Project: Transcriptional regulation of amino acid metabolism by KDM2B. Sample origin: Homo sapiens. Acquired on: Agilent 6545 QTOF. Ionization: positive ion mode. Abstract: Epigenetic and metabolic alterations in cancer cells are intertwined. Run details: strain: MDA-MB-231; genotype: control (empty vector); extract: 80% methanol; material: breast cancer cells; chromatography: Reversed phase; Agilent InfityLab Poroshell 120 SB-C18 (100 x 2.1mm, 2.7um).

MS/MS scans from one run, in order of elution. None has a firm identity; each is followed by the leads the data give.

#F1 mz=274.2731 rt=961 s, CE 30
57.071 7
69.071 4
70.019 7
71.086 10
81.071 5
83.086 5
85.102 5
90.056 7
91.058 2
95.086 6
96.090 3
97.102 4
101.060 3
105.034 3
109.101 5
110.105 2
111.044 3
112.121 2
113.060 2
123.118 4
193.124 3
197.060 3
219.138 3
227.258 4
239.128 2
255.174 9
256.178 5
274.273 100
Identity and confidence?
Fragments with one fitting formula: 85.102 C6H13+, 71.086 C5H11+, 69.071 C5H9+.

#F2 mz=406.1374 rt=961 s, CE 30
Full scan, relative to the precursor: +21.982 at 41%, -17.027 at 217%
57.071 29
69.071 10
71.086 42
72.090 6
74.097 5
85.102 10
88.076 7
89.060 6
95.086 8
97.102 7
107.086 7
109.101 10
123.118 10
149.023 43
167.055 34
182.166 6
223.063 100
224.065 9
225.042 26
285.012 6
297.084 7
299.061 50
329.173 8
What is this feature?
Likely siloxane background ion.

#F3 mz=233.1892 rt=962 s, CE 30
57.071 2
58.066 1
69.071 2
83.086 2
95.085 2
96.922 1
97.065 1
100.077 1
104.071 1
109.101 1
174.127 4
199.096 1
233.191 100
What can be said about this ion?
Tentative composition C16H25O+.
Chance of each structure for C16H24O [M+H]+: 1-phenyldecan-1-one, CCCCCCCCCC(=O)c1ccccc1 (0.11) | CCC(C)=CC=C(C)OC1=CC(C)=C(C)CC1 (0.03) | 2,2,3,3-tetramethyltricyclo[4.3.3.01,6]dodec-8-en-7-one, CC1(C)CCC23CCCC2(C=CC3=O)C1(C)C (0.03) | not listed (0.83)
